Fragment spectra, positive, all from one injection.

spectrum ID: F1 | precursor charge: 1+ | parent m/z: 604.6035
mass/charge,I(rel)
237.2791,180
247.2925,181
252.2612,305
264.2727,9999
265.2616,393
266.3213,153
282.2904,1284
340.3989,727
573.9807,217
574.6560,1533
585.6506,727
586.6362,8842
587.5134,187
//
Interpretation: Ion formula probably C40H78NO2+. Some main peaks are unassigned, so the spectrum may be mixed. Retention time: 1423 s.

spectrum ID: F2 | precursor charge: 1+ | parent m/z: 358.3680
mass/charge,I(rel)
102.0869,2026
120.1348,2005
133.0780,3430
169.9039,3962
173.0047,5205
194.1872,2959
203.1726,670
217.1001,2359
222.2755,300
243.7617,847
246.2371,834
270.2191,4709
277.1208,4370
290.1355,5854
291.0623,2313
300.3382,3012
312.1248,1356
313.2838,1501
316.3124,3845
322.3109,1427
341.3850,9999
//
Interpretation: Ion formula probably C22H48NO2+. Some main peaks are unassigned, so the spectrum may be mixed. Retention time: 1425 s.

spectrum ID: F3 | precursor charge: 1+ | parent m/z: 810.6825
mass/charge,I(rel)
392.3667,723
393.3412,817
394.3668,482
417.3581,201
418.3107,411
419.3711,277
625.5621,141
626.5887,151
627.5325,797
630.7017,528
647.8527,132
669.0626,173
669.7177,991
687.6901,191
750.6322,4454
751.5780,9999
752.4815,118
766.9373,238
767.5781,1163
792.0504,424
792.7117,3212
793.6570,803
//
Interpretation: Composition C48H92NO8+; not identified further. This scan alone may not settle the call. Retention time: 1426 s.

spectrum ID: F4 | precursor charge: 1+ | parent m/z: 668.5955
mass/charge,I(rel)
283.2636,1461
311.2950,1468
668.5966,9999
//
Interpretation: Probably Cer 42:3;O2, C42H79NO3, as [M+Na]+. This ion alone may not settle the call. Retention time: 1428 s.
Peak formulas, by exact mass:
- 668.5966 = precursor
- 311.2950 = C20H39O2+
- 283.2636 = C18H35O2+

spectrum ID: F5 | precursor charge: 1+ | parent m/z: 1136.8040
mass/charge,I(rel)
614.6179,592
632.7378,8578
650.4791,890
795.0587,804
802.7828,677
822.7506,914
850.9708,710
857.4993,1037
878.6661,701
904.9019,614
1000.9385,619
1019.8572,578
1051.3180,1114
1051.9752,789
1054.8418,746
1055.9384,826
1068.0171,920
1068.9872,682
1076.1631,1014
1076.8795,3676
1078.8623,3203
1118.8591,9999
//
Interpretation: Ion formula probably C60H114NO18+. This scan alone may not settle the call. Retention time: 1433 s.

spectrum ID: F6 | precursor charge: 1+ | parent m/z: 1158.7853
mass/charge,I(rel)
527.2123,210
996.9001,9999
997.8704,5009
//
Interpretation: Ion formula probably C60H113NNaO18+. This ion alone may not settle the call. Retention time: 1435 s.

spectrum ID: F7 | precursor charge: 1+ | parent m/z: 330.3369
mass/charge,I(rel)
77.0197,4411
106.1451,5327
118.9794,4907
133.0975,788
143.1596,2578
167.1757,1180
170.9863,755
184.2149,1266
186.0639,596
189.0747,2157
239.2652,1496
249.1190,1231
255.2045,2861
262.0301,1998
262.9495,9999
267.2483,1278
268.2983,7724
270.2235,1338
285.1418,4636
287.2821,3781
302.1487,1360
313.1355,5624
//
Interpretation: Ion formula probably C20H44NO2+. Some main peaks are unassigned, so the spectrum may be mixed. Retention time: 1437 s.

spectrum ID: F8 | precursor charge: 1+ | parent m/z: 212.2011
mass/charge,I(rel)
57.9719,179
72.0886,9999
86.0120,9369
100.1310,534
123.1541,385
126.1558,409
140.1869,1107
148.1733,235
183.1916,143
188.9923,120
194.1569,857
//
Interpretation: Ion formula probably C13H26NO+. Some main peaks are unassigned, so the spectrum may be mixed. Retention time: 1440 s.

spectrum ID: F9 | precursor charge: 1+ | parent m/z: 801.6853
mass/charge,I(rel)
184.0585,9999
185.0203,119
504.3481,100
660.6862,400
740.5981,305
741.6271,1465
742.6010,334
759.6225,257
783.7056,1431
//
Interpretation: Ion formula probably C46H94N2O6P+. This scan alone may not settle the call. Some main peaks are unassigned, so the spectrum may be mixed. Retention time: 1441 s.

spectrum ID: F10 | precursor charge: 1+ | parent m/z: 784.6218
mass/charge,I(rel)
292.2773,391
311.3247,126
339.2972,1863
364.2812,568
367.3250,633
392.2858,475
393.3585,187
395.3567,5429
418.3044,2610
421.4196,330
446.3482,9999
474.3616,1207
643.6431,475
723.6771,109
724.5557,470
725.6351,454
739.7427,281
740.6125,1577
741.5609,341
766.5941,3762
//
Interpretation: Composition C45H87NO7P+; not identified further. Retention time: 1444 s.

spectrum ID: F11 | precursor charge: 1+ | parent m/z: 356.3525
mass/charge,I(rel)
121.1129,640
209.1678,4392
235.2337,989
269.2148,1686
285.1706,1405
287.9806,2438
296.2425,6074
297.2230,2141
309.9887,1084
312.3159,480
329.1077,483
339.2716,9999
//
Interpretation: Composition C22H46NO2+; not identified further. Some main peaks are unassigned, so the spectrum may be mixed. Retention time: 1446 s.

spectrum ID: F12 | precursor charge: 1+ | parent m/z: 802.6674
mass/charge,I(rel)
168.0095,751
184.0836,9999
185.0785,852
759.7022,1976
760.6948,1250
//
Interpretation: Ion formula probably C46H93NO7P+. This scan alone may not settle the call. Retention time: 1447 s.

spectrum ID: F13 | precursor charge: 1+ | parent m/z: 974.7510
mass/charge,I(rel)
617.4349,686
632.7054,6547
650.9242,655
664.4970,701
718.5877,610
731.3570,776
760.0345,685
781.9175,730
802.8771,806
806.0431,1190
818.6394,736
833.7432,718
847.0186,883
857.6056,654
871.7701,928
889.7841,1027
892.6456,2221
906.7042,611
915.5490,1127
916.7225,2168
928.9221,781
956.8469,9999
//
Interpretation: Ion formula probably C54H104NO13+. This scan alone may not settle the call. Retention time: 1451 s.

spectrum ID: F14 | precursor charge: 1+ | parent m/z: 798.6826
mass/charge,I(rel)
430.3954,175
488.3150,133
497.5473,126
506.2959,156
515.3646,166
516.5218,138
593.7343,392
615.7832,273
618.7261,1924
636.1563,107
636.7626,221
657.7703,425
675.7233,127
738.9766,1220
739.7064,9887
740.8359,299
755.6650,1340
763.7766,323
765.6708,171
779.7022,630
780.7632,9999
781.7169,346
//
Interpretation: Ion formula probably C47H92NO8+. This scan alone may not settle the call. Some main peaks are unassigned, so the spectrum may be mixed. Retention time: 1453 s.

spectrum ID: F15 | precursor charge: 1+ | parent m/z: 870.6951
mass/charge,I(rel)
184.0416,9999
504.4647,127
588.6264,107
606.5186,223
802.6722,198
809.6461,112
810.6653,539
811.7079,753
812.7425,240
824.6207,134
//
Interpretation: Ion formula probably C50H97NO8P+. Some main peaks are unassigned, so the spectrum may be mixed. Retention time: 1457 s.

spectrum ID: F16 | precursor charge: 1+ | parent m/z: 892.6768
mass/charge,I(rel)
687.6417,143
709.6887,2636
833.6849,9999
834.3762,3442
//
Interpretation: Composition C50H96NNaO8P+; not identified further. This scan alone may not settle the call. Retention time: 1460 s.

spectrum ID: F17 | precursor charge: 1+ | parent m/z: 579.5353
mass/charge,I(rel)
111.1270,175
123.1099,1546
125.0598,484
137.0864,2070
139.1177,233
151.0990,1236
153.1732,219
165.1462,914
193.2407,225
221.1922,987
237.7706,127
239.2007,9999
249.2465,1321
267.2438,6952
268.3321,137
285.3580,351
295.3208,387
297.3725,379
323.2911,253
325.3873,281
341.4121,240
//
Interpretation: Composition C37H71O4+; not identified further. This scan alone may not settle the call. Retention time: 1462 s.

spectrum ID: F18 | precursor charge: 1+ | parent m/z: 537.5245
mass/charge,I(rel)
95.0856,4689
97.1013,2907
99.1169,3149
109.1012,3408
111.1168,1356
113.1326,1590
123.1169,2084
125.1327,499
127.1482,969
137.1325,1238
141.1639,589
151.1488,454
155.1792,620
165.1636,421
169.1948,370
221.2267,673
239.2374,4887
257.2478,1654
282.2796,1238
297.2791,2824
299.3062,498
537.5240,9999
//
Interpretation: Tentative formulas, best first: C35H69O3+, score 0.88. Top candidate: [M+H]+ of C35H68O3. If C35H69O3+: fragments: 297.2791 C19H37O2+, 257.2478 C16H33O2+, 239.2374 C16H31O+, 221.2267 C16H29+, 169.1948 C12H25+, 165.1636 C12H21+, 155.1792 C11H23+, 151.1488 C11H19+, 141.1639 C10H21+, 137.1325 C10H17+, 127.1482 C9H19+, 125.1327 C9H17+, 123.1169 C9H15+, 113.1326 C8H17+, 111.1168 C8H15+, 109.1012 C8H13+, 99.1169 C7H15+, 97.1013 C7H13+, 95.0856 C7H11+. Retention time: 1462 s.

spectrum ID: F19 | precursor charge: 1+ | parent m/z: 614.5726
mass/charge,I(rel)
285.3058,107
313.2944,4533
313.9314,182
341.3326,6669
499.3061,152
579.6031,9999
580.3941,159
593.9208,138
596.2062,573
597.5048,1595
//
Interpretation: Ion formula probably C37H76NO5+. This scan alone may not settle the call. Some main peaks are unassigned, so the spectrum may be mixed. Retention time: 1464 s.

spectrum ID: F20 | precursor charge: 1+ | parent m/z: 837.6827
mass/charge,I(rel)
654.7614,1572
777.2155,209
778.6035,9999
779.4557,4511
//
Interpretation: Ion formula probably C47H95N2NaO6P+. Retention time: 1464 s.

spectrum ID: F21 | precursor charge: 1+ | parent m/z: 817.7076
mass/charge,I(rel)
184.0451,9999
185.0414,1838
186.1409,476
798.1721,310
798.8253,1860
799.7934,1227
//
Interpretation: Ion formula probably C47H96N2O6P+. The selected precursor is its M+2 isotope peak. Retention time: 1465 s.

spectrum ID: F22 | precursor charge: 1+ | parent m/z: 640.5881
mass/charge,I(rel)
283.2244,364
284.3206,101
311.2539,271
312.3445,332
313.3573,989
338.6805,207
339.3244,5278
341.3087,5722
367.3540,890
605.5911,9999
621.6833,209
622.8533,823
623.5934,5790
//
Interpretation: Composition C39H78NO5+; not identified further. Some main peaks are unassigned, so the spectrum may be mixed. Retention time: 1466 s.

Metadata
Species: Homo sapiens
MS platform: LTQ Orbitrap Velos
Treatment: viral protein E plasmid
Strain: HEK293T
Time: 48 h
Material: cells
Study: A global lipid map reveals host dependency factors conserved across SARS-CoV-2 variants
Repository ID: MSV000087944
